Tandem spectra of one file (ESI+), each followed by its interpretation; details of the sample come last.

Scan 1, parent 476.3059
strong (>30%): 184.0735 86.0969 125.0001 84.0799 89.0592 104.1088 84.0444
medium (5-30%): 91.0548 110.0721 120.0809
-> Fragments with one fitting formula: 120.0809 C8H10N+, 91.0548 C7H7+, 89.0592 C4H9O2+, 86.0969 C5H12N+, 84.0799 C5H10N+, 84.0444 C4H6NO+. Commonly read as 120.0809 (phenylalanine immonium), 91.0548 (benzyl or tropylium), 89.0592 (polyethylene glycol unit), though other structures fit. Formula: undetermined. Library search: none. Elutes at 148 s.

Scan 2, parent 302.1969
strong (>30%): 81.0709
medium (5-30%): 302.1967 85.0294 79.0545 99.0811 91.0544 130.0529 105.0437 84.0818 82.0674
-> Composition C15H28NO5+; not identified further. A better scan would help confirm this. (p = 0.94). Elutes at 149 s.
Peaks: 79.0545: C6H7+; 81.0709: C6H9+; 84.0818: C5H10N+; 85.0294: C4H5O2+; 91.0544: C7H7+; 99.0811: C6H11O+; 302.1967: C15H28NO5+ precursor

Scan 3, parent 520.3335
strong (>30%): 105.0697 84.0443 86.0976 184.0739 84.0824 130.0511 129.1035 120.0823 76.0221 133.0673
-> Fragments with one fitting formula: 129.1035 C6H13N2O+, 120.0823 C8H10N+, 86.0976 C5H12N+, 84.0824 C5H10N+, 84.0443 C4H6NO+. Commonly read as 120.0823 (phenylalanine immonium), 84.0824 (lysine or pipecolate immonium), 84.0443 (glutamate or glutamine fragment), though other structures fit. Formula: undetermined. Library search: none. Elutes at 149 s.

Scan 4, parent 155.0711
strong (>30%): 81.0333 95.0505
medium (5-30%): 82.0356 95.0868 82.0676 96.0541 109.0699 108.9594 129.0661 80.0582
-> Likely formula C8H10O3 ([M+H]+, ion C8H11O3+). (p = 0.80). Elutes at 150 s.
Peaks: 81.0333: C5H5O+; 95.0505: C6H7O+

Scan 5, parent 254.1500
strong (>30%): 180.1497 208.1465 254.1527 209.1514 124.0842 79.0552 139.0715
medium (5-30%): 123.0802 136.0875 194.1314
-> Mass differences fit CH2O2 to 208.1465, C2H2O3 to 180.1497. Ranked ion formulas (unconfirmed): C12H20N3O3+, score 0.76. If right, neutral C12H19N3O3, [M+H]+. If C12H20N3O3+: main product ions: 208.1465 C11H18N3O+, 180.1497 C10H18N3+, 136.0875 C7H10N3+, 123.0802 C8H11O+, 79.0552 C6H7+. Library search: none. Elutes at 150 s.

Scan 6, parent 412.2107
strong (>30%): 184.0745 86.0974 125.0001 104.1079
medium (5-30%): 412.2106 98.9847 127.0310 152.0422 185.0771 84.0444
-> A weak lead: LPC 9:1;O, C17H34NO8P, [M+H]+. (p = 0.50). Elutes at 151 s.
Peaks: 84.0444: C4H6NO+; 86.0974: C5H12N+; 98.9847: H4O4P+; 104.1079: C5H14NO+; 125.0001: C2H6O4P+; 184.0745: C5H15NO4P+; 412.2106: C17H35NO8P+ precursor

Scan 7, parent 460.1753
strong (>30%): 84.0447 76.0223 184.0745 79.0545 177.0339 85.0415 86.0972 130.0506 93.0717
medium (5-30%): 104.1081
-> Fragments with one fitting formula: 130.0506 C5H8NO3+, 104.1081 C5H14NO+, 86.0972 C5H12N+, 84.0447 C4H6NO+, 79.0545 C6H7+. Commonly read as 104.1081 (choline), 84.0447 (glutamate or glutamine fragment), though other structures fit. Formula: undetermined. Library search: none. Elutes at 151 s.

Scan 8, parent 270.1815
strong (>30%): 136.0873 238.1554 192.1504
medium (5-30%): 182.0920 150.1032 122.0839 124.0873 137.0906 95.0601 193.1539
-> Likely formula C13H23N3O3 ([M+H]+, ion C13H24N3O3+). (p = 0.81). Elutes at 152 s.
Peaks: 95.0601: C5H7N2+; 124.0873: C6H10N3+; 136.0873: C7H10N3+; 150.1032: C8H12N3+; 182.0920: C8H12N3O2+; 192.1504: C11H18N3+; 238.1554: C12H20N3O2+

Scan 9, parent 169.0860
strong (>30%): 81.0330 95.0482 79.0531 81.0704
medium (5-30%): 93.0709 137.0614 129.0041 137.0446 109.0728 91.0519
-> Likely formula C9H12O3 ([M+H]+, ion C9H13O3+). (p = 0.84). Elutes at 152 s.
Peaks: 81.0330: C5H5O+; 81.0704: C6H9+; 93.0709: C7H9+; 95.0482: C6H7O+; 137.0614: C8H9O2+

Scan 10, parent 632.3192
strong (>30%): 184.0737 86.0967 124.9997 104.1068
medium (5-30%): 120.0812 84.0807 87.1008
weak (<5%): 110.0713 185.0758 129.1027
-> Fragments with one fitting formula: 120.0812 C8H10N+, 104.1068 C5H14NO+, 86.0967 C5H12N+, 84.0807 C5H10N+. Commonly read as 104.1068 (choline), though other structures fit. Formula: undetermined. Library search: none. Elutes at 153 s.

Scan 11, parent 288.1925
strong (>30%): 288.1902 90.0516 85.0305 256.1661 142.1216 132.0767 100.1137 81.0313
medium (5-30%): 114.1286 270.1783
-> Ion formula probably C13H26N3O4+. This ion alone may not settle the call. Elutes at 154 s.

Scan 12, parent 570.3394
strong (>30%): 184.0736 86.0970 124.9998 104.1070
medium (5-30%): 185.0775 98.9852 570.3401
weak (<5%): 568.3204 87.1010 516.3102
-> Fragments with one fitting formula: 104.1070 C5H14NO+, 86.0970 C5H12N+. Commonly read as 104.1070 (choline), though other structures fit. Formula: undetermined. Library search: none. Elutes at 159 s.

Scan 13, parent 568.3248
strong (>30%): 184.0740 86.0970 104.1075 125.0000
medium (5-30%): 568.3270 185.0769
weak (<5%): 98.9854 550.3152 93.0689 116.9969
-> A weak lead: PC 18:1;O2, C26H50NO10P, [M+H]+. (p = 0.87). Elutes at 161 s.
Peaks: 86.0970: C5H12N+; 98.9854: H4O4P+; 104.1075: C5H14NO+; 125.0000: C2H6O4P+; 184.0740: C5H15NO4P+; 568.3270: C26H51NO10P+ precursor

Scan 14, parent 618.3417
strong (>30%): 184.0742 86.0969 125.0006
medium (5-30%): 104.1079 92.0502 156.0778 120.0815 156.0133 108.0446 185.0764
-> A weak lead: PC 22:4;O2, C30H52NO10P, [M+H]+. (p = 0.62). Elutes at 162 s.
Peaks: 86.0969: C5H12N+; 92.0502: C6H6N+; 104.1079: C5H14NO+; 108.0446: C6H6NO+; 120.0815: C8H10N+; 125.0006: C2H6O4P+; 156.0778: C4H15NO3P+; 184.0742: C5H15NO4P+

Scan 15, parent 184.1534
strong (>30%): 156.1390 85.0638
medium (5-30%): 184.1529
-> Likely inorganic or metal-containing ion. A better scan would help confirm this. (p = 0.78). Elutes at 164 s.

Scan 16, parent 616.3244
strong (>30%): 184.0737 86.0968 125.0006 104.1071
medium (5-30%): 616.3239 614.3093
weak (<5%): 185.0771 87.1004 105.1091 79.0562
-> A weak lead: LPC 22:6;O3, C30H50NO10P, [M+H]+. (p = 0.66). Elutes at 169 s.
Peaks: 86.0968: C5H12N+; 104.1071: C5H14NO+; 125.0006: C2H6O4P+; 184.0737: C5H15NO4P+; 616.3239: C30H51NO10P+ precursor

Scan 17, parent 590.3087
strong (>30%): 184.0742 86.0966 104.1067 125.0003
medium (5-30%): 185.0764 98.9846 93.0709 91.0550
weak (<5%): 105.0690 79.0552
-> Ion formula probably C28H49NO10P+. (p = 0.75). Elutes at 171 s.
Peaks: 79.0552: C6H7+; 86.0966: C5H12N+; 91.0550: C7H7+; 93.0709: C7H9+; 98.9846: H4O4P+; 104.1067: C5H14NO+; 105.0690: C8H9+; 125.0003: C2H6O4P+; 184.0742: C5H15NO4P+

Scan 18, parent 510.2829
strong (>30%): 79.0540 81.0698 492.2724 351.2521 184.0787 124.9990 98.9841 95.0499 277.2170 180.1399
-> Mass differences fit H2O to 492.2724. Fragments with one fitting formula: 81.0698 C6H9+. Formula: undetermined. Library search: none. Elutes at 172 s.

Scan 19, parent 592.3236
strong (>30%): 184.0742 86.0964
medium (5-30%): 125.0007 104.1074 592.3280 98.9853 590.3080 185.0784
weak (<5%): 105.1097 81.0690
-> Tentatively 2-(prostaglandin H2)-glycero-3-phosphocholine, CCCCCC(O)C=CC1C2CC(OO2)C1CC=CCCCC(=O)OC(CO)COP(=O)([O-])OCC[N+](C)(C)C or a related isomer (C28H50NO10P, [M+H]+). Likely class: Fatty Acyls. (p = 0.51). Elutes at 173 s.
Peaks: 86.0964: C5H12N+; 98.9853: H4O4P+; 104.1074: C5H14NO+; 125.0007: C2H6O4P+; 184.0742: C5H15NO4P+; 592.3280: C28H51NO10P+ precursor
Ranked candidates for C28H50NO10P [M+H]+: 2-(prostaglandin H2)-glycero-3-phosphocholine, CCCCCC(O)C=CC1C2CC(OO2)C1CC=CCCCC(=O)OC(CO)COP(=O)([O-])OCC[N+](C)(C)C: 0.16; 2-(prostaglandin E2)-glycero-3-phosphocholine, CCCCCC(O)C=CC1C(O)CC(=O)C1CC=CCCCC(=O)OC(CO)COP(=O)([O-])OCC[N+](C)(C)C: 0.12; something else: 0.72

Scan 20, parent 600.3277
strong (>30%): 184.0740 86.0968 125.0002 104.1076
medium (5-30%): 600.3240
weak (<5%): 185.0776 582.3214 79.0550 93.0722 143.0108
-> Likely formula C30H50NO9P ([M+H]+, ion C30H51NO9P+). (p = 0.73). Elutes at 174 s.
Peaks: 86.0968: C5H12N+; 104.1076: C5H14NO+; 125.0002: C2H6O4P+; 184.0740: C5H15NO4P+

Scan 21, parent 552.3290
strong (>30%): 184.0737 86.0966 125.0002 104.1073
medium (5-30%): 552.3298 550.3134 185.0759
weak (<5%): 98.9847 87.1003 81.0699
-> A weak lead: PC 18:1;O, C26H50NO9P, [M+H]+. (p = 0.75). Elutes at 175 s.
Peaks: 86.0966: C5H12N+; 98.9847: H4O4P+; 104.1073: C5H14NO+; 125.0002: C2H6O4P+; 184.0737: C5H15NO4P+; 552.3298: C26H51NO9P+ precursor

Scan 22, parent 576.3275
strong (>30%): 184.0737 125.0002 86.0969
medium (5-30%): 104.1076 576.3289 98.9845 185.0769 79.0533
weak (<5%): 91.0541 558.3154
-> Likely formula C28H50NO9P ([M+H]+, ion C28H51NO9P+). Likely class: Glycerophospholipids. (p = 0.94). Elutes at 175 s.
Peaks: 79.0533: C6H7+; 86.0969: C5H12N+; 91.0541: C7H7+; 98.9845: H4O4P+; 104.1076: C5H14NO+; 125.0002: C2H6O4P+; 184.0737: C5H15NO4P+; 576.3289: C28H51NO9P+ precursor

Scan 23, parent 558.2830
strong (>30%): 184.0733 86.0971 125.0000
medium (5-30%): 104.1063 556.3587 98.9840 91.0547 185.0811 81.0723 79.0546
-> Fragments with one fitting formula: 104.1063 C5H14NO+, 91.0547 C7H7+, 86.0971 C5H12N+, 79.0546 C6H7+. Commonly read as 104.1063 (choline), though other structures fit. Ranked ion formulas (unconfirmed): C27H45NO9P+, score 0.15. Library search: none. Elutes at 176 s.

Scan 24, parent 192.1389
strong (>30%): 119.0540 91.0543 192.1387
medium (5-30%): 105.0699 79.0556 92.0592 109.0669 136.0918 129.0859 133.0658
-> Composition C12H18NO+; not identified further. Elutes at 179 s.

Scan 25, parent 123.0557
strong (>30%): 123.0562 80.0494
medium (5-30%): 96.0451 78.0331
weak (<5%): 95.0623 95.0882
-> [M+H]+ of C6H6N2O, probably Nicotinamide, NC(=O)c1cccnc1. Likely class: Pyridines and derivatives. (p = 0.89). Elutes at 180 s.
Peaks: 78.0331: C5H4N+; 80.0494: C5H6N+; 96.0451: C5H6NO+; 123.0562: C6H7N2O+ precursor
Ranked candidates for C6H6N2O [M+H]+: Nicotinamide, NC(=O)c1cccnc1: 0.89; something else: 0.11

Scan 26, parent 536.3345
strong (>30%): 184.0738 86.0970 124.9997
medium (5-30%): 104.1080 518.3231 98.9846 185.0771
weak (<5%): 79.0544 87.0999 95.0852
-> Likely formula C26H50NO8P ([M+H]+, ion C26H51NO8P+). Likely class: Glycerophospholipids. (p = 0.99). Elutes at 180 s.
Peaks: 86.0970: C5H12N+; 98.9846: H4O4P+; 104.1080: C5H14NO+; 124.9997: C2H6O4P+; 184.0738: C5H15NO4P+; 518.3231: C26H49NO7P+

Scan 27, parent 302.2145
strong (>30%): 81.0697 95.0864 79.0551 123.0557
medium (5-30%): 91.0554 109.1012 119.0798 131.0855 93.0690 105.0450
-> Fragments with one fitting formula: 95.0864 C7H11+, 91.0554 C7H7+, 79.0551 C6H7+. Commonly read as 91.0554 (benzyl or tropylium), though other structures fit. Ranked ion formulas (unconfirmed): C16H32NO2S+, score 0.35. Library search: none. Elutes at 180 s.

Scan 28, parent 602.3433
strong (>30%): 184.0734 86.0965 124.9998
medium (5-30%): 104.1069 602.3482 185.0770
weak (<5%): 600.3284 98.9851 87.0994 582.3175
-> Probably PC 22:4;O, C30H52NO9P, as [M+H]+. (p = 0.74). Elutes at 180 s.
Peaks: 86.0965: C5H12N+; 104.1069: C5H14NO+; 124.9998: C2H6O4P+; 184.0734: C5H15NO4P+; 602.3482: C30H53NO9P+ precursor

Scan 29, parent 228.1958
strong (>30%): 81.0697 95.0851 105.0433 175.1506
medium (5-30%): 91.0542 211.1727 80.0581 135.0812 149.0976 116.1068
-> Composition C13H26NO2+; not identified further. Some main peaks are unassigned, so the spectrum may be mixed. Elutes at 182 s.

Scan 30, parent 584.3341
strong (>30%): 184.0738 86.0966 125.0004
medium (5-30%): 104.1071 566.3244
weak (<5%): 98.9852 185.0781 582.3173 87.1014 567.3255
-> A weak lead: LPC 22:6;O, C30H50NO8P, [M+H]+. (p = 0.59). Elutes at 184 s.
Peaks: 86.0966: C5H12N+; 98.9852: H4O4P+; 104.1071: C5H14NO+; 125.0004: C2H6O4P+; 184.0738: C5H15NO4P+; 566.3244: C30H49NO7P+

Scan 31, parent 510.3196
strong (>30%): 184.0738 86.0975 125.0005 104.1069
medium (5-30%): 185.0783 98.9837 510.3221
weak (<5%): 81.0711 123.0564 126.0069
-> A weak lead: LPC 16:1;O, C24H48NO8P, [M+H]+. (p = 0.92). Elutes at 185 s.
Peaks: 81.0711: C6H9+; 86.0975: C5H12N+; 98.9837: H4O4P+; 104.1069: C5H14NO+; 125.0005: C2H6O4P+; 184.0738: C5H15NO4P+; 510.3221: C24H49NO8P+ precursor

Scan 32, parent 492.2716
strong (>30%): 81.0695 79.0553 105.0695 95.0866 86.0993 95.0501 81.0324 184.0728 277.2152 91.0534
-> Fragments with one fitting formula: 95.0866 C7H11+, 79.0553 C6H7+. Formula: undetermined. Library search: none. Elutes at 185 s.

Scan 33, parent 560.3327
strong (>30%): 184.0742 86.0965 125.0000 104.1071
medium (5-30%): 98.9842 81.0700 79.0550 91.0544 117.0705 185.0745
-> Likely formula C28H50NO8P ([M+H]+, ion C28H51NO8P+). Likely class: Glycerophospholipids. (p = 0.95). Elutes at 186 s.
Peaks: 79.0550: C6H7+; 81.0700: C6H9+; 86.0965: C5H12N+; 91.0544: C7H7+; 98.9842: H4O4P+; 104.1071: C5H14NO+; 117.0705: C9H9+; 125.0000: C2H6O4P+; 184.0742: C5H15NO4P+

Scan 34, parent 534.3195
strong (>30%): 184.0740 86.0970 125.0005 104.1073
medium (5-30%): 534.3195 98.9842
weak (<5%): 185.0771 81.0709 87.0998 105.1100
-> Probably PC 18:2, C26H48NO8P, as [M+H]+. (p = 0.71). Elutes at 187 s.
Peaks: 81.0709: C6H9+; 86.0970: C5H12N+; 98.9842: H4O4P+; 104.1073: C5H14NO+; 125.0005: C2H6O4P+; 184.0740: C5H15NO4P+; 534.3195: C26H49NO8P+ precursor

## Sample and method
Organism: Mus musculus
MS platform: maXis
Study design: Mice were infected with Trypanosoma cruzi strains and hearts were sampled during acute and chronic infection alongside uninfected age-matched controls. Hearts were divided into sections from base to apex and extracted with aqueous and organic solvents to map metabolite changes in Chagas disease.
Health: uninfected control
Material: heart tissue
Project: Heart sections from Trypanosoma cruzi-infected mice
Keywords: Trypanosoma cruzi, Chagas disease, heart sections, cell culture, parasite, acute
MassIVE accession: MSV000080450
